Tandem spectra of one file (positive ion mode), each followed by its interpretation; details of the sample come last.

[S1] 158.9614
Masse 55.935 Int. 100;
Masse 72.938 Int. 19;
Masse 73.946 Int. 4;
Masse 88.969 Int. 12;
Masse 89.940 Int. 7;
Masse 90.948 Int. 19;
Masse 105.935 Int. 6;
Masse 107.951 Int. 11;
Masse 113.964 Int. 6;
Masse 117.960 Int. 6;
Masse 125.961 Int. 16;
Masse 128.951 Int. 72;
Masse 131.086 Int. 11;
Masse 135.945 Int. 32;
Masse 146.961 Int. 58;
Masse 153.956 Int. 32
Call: Likely inorganic or metal-containing ion. Retention 448 s.

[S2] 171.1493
Masse 55.055 Int. 9 <C4H7+>;
Masse 72.045 Int. 83 <C3H6NO+ (loss of C6H13N)>;
Masse 83.086 Int. 23 <C6H11+ (loss of C3H8N2O)>;
Masse 89.071 Int. 100 <C3H9N2O+ (loss of C6H10)>;
Masse 89.940 Int. 8;
Masse 107.951 Int. 8;
Masse 125.961 Int. 5;
Masse 130.966 Int. 11;
Masse 143.086 Int. 7;
Masse 148.977 Int. 33;
Masse 156.093 Int. 12;
Masse 171.149 Int. 93 <precursor>
Call: Tentatively 3-Cyclohexyl-1,1-dimethylurea, CN(C)C(=O)NC1CCCCC1 (C9H18N2O, [M+H]+). Retention 442 s.
Structure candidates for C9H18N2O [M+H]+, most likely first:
3-Cyclohexyl-1,1-dimethylurea, CN(C)C(=O)NC1CCCCC1 0.55
not listed 0.45

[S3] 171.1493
Masse 55.055 Int. 9 <C4H7+>;
Masse 72.045 Int. 77 <C3H6NO+ (loss of C6H13N)>;
Masse 83.086 Int. 25 <C6H11+ (loss of C3H8N2O)>;
Masse 89.071 Int. 100 <C3H9N2O+ (loss of C6H10)>;
Masse 89.940 Int. 10;
Masse 107.951 Int. 8;
Masse 125.961 Int. 6;
Masse 130.967 Int. 9;
Masse 143.086 Int. 7;
Masse 148.977 Int. 30;
Masse 156.094 Int. 10;
Masse 171.149 Int. 82 <precursor>
Call: C9H19N2O+; most likely C9H18N2O as [M+H]+. No structure assigned. Retention 455 s.
Structure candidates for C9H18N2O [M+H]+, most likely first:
3-Cyclohexyl-1,1-dimethylurea, CN(C)C(=O)NC1CCCCC1 0.50
not listed 0.50

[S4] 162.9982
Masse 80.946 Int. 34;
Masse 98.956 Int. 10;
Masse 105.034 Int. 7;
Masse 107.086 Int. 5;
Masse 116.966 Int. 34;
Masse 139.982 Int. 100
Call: Likely inorganic or metal-containing ion. Retention 456 s.

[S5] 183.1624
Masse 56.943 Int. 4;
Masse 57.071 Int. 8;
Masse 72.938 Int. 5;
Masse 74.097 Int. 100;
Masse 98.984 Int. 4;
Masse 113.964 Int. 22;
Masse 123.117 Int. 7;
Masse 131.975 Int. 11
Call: Low-mass fragments fit 123.117 C9H15+, 74.097 C4H12N+. Formula: undetermined. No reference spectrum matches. Retention 460 s.

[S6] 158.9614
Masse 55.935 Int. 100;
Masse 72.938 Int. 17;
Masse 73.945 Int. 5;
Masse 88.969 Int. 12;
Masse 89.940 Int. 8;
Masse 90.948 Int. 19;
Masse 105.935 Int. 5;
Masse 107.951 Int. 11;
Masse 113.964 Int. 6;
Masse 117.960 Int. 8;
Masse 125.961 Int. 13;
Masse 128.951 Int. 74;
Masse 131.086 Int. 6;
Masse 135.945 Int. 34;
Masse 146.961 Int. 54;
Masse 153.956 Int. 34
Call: Likely inorganic or metal-containing ion. Retention 443 s.

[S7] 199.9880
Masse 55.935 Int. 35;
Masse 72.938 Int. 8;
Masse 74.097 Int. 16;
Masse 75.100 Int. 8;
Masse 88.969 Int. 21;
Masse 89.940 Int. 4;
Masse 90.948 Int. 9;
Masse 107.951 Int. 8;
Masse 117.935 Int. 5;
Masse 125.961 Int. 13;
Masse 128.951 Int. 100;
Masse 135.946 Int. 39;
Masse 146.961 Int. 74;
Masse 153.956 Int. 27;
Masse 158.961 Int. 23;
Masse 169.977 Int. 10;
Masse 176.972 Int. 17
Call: Likely inorganic or metal-containing ion. Retention 446 s.

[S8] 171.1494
Masse 55.055 Int. 9 <C4H7+>;
Masse 57.071 Int. 4 <C4H9+>;
Masse 69.071 Int. 9 <C5H9+>;
Masse 72.045 Int. 81 <C3H6NO+ (loss of C6H13N)>;
Masse 83.086 Int. 21 <C6H11+ (loss of C3H8N2O)>;
Masse 89.072 Int. 100 <C3H9N2O+ (loss of C6H10)>;
Masse 89.940 Int. 10;
Masse 107.951 Int. 9;
Masse 125.961 Int. 7;
Masse 130.966 Int. 11;
Masse 143.085 Int. 7;
Masse 148.977 Int. 36;
Masse 156.094 Int. 8;
Masse 171.150 Int. 80 <precursor>
Call: C9H19N2O+; most likely C9H18N2O as [M+H]+. No structure assigned. Retention 466 s.
Structure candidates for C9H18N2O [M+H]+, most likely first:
3-Cyclohexyl-1,1-dimethylurea, CN(C)C(=O)NC1CCCCC1 0.49
not listed 0.51

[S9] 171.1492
Masse 55.055 Int. 10 <C4H7+>;
Masse 69.071 Int. 15 <C5H9+>;
Masse 72.045 Int. 93 <C3H6NO+ (loss of C6H13N)>;
Masse 83.086 Int. 25 <C6H11+ (loss of C3H8N2O)>;
Masse 89.071 Int. 100 <C3H9N2O+ (loss of C6H10)>;
Masse 89.940 Int. 13;
Masse 107.951 Int. 11;
Masse 125.961 Int. 8;
Masse 130.967 Int. 11;
Masse 143.086 Int. 8;
Masse 148.977 Int. 39;
Masse 156.093 Int. 18;
Masse 171.149 Int. 93 <precursor>
Call: C9H19N2O+; most likely C9H18N2O as [M+H]+. No structure assigned. Retention 461 s.
Structure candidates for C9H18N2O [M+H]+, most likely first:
3-Cyclohexyl-1,1-dimethylurea, CN(C)C(=O)NC1CCCCC1 0.49
not listed 0.51

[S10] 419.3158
Masse 52.008 Int. 7;
Masse 57.071 Int. 49 <C4H9+>;
Masse 71.086 Int. 100 <C5H11+>;
Masse 74.097 Int. 58;
Masse 75.101 Int. 7;
Masse 83.086 Int. 10 <C6H11+>;
Masse 85.102 Int. 43 <C6H13+>;
Masse 99.045 Int. 8 <C5H7O2+>;
Masse 107.086 Int. 8 <C8H11+>;
Masse 121.102 Int. 8 <C9H13+>;
Masse 131.086 Int. 7 <C10H11+>;
Masse 149.023 Int. 86 <C8H5O3+>;
Masse 149.097 Int. 7 <C10H13O+>;
Masse 157.102 Int. 9 <C12H13+>;
Masse 171.118 Int. 9 <C13H15+>;
Masse 185.133 Int. 7 <C14H17+>;
Masse 195.117 Int. 10 <C15H15+>;
Masse 197.054 Int. 7
Call: C26H43O4+; most likely C26H42O4 as [M+H]+. No structure assigned. Likely class: Benzene and substituted derivatives. Retention 441 s.
Structure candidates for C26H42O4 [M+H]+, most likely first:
Diisononyl phthalate, CC(C)CCCCCCOC(=O)c1ccccc1C(=O)OCCCCCCC(C)C 0.30
Bis(3,5,5-trimethylhexyl) phthalate, CC(CCOC(=O)c1ccccc1C(=O)OCCC(C)CC(C)(C)C)CC(C)(C)C 0.05
bis(2,4-dimethylheptyl) benzene-1,2-dicarboxylate, CCCC(C)CC(C)COC(=O)c1ccccc1C(=O)OCC(C)CC(C)CCC 0.03
not listed 0.62

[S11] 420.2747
Masse 57.071 Int. 12 <C4H9+>;
Masse 71.086 Int. 12 <C5H11+>;
Masse 74.097 Int. 100 <C4H12N+>;
Masse 149.023 Int. 9 <C8H5O3+>
Call: Tentative composition C24H38NO5+. Another ion of the same compound would help confirm this. Retention 470 s.

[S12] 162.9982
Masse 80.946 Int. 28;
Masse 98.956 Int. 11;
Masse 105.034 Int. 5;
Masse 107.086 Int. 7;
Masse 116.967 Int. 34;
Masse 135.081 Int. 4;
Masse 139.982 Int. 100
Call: Likely inorganic or metal-containing ion. This scan alone may not settle the call. Retention 464 s.

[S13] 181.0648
Masse 93.070 Int. 4;
Masse 121.102 Int. 7;
Masse 135.117 Int. 5;
Masse 139.982 Int. 3;
Masse 152.062 Int. 13 <C12H8+•>;
Masse 153.070 Int. 80 <C12H9+ (loss of CO)>;
Masse 157.948 Int. 11;
Masse 181.065 Int. 100 <precursor>
Call: Tentative composition C13H9O+. This scan alone may not settle the call. Retention 458 s.
Structure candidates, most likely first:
Fluorenone, O=C1c2ccccc2-c2ccccc21 as [M+H]+ 0.16
4-phenylbenzoic-acid, O=C(O)c1ccc(-c2ccccc2)cc1 as [M+H-H2O]+ 0.03
not listed 0.81

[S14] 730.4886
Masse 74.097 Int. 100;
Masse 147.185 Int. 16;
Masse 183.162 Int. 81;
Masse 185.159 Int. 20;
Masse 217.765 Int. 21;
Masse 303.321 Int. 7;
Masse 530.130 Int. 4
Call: Low-mass fragments fit 74.097 C4H12N+. Ranked ion formulas (unconfirmed): C42H68NO9+ (38% of fragment height). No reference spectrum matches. Retention 457 s.

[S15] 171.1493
Masse 55.055 Int. 9 <C4H7+>;
Masse 72.045 Int. 81 <C3H6NO+ (loss of C6H13N)>;
Masse 83.086 Int. 28 <C6H11+ (loss of C3H8N2O)>;
Masse 89.071 Int. 100 <C3H9N2O+ (loss of C6H10)>;
Masse 89.940 Int. 9;
Masse 107.951 Int. 8;
Masse 125.961 Int. 6;
Masse 130.967 Int. 15;
Masse 143.086 Int. 9;
Masse 148.977 Int. 36;
Masse 156.093 Int. 14;
Masse 171.149 Int. 89 <precursor>
Call: Tentatively 3-Cyclohexyl-1,1-dimethylurea, CN(C)C(=O)NC1CCCCC1 (C9H18N2O, [M+H]+). Retention 448 s.
Structure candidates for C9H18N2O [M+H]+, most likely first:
3-Cyclohexyl-1,1-dimethylurea, CN(C)C(=O)NC1CCCCC1 0.55
not listed 0.45

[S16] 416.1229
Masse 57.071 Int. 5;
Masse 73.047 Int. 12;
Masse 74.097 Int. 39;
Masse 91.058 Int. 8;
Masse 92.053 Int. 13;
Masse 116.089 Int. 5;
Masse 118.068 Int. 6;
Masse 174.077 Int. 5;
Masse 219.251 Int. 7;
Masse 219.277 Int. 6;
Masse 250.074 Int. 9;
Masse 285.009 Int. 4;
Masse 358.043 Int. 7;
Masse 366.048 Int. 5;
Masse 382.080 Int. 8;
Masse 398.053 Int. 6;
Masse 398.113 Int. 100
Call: Precursor loses H2O to 398.113. Ranked ion formulas (unconfirmed): C24H19FN3OS+ (45% of fragment height). The first would be C24H18FN3OS as [M+H]+. Assuming C24H19FN3OS+: main product ions: 398.113 C24H17FN3S+, 57.071 C4H9+. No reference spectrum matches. Retention 453 s.

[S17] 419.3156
Masse 57.071 Int. 48 <C4H9+>;
Masse 71.086 Int. 100 <C5H11+>;
Masse 74.097 Int. 48;
Masse 85.102 Int. 46 <C6H13+>;
Masse 107.086 Int. 7 <C8H11+>;
Masse 121.102 Int. 7 <C9H13+>;
Masse 149.023 Int. 86 <C8H5O3+>;
Masse 157.102 Int. 7 <C12H13+>;
Masse 166.827 Int. 6;
Masse 186.983 Int. 6;
Masse 218.105 Int. 31;
Masse 303.311 Int. 7
Call: C26H43O4+; most likely C26H42O4 as [M+H]+. No structure assigned. Likely class: Benzene and substituted derivatives. Retention 449 s.
Structure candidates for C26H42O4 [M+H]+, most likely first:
Diisononyl phthalate, CC(C)CCCCCCOC(=O)c1ccccc1C(=O)OCCCCCCC(C)C 0.30
Bis(3,5,5-trimethylhexyl) phthalate, CC(CCOC(=O)c1ccccc1C(=O)OCCC(C)CC(C)(C)C)CC(C)(C)C 0.05
bis(2,4-dimethylheptyl) benzene-1,2-dicarboxylate, CCCC(C)CC(C)COC(=O)c1ccccc1C(=O)OCC(C)CC(C)CCC 0.03
not listed 0.62

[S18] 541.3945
Masse 57.034 Int. 5 <C3H5O+>;
Masse 59.050 Int. 100 <C3H7O+>;
Masse 74.097 Int. 17;
Masse 117.091 Int. 12 <C6H13O2+>
Call: Likely PPG (9), CC(O)COC(C)COC(C)COC(C)COC(C)COC(C)COC(C)COC(C)COC(C)CO (C27H56O10, [M+H]+). Retention 462 s.
Structure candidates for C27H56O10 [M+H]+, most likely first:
PPG (9), CC(O)COC(C)COC(C)COC(C)COC(C)COC(C)COC(C)COC(C)COC(C)CO 0.72
not listed 0.28

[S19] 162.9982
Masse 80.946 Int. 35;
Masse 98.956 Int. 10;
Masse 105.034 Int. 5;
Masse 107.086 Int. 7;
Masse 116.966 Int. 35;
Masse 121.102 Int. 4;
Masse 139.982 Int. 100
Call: Likely inorganic or metal-containing ion. This scan alone may not settle the call. Retention 445 s.

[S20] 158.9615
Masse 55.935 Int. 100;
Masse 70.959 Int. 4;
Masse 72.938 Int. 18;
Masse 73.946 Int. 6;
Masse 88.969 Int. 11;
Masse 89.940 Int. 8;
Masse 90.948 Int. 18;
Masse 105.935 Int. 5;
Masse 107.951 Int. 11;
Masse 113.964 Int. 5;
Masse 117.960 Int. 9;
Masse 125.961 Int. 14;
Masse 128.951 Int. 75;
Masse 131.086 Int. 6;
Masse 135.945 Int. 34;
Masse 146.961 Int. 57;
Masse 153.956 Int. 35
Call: Likely inorganic or metal-containing ion. Retention 454 s.

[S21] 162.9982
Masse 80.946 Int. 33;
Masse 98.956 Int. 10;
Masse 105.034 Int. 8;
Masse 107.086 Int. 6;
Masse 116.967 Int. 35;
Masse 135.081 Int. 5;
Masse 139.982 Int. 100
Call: Likely inorganic or metal-containing ion. This scan alone may not settle the call. Retention 450 s.

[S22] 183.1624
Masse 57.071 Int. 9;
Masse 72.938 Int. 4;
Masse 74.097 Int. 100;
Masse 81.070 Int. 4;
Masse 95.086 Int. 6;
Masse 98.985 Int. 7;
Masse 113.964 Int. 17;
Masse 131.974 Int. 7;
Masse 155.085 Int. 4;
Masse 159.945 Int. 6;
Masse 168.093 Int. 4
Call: Low-mass fragments fit 74.097 C4H12N+. Formula: undetermined. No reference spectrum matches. Retention 454 s.

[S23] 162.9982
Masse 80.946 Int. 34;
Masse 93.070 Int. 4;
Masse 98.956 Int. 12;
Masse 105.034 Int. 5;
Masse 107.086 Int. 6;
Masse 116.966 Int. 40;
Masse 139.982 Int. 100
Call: Likely inorganic or metal-containing ion. This scan alone may not settle the call. Retention 439 s.

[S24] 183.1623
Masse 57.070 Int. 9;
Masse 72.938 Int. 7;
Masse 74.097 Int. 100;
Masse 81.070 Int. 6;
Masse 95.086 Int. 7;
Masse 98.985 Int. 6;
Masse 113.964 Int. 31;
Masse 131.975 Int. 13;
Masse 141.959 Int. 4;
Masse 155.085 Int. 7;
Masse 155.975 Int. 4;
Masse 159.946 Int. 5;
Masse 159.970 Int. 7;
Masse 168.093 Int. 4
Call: Low-mass fragments fit 74.097 C4H12N+. Formula: undetermined. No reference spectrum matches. Retention 449 s.

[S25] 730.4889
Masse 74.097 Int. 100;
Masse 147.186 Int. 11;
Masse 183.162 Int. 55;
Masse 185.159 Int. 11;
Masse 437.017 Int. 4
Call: Low-mass fragments fit 74.097 C4H12N+. Ranked ion formulas (unconfirmed): C42H68NO9+ (67% of fragment height). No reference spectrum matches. Retention 465 s.

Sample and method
Source given for the study: environmental samples
Mass spectrometer: Q Exactive HF
Preparation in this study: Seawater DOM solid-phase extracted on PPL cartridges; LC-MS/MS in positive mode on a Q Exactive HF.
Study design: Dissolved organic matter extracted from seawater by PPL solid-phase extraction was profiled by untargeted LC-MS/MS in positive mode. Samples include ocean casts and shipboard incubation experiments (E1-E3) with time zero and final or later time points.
Sample: material: seawater dissolved organic matter; method: LC-MS/MS positive mode, Q Exactive HF; extract: PPL solid-phase extraction; setting: incubation experiment E1
Study: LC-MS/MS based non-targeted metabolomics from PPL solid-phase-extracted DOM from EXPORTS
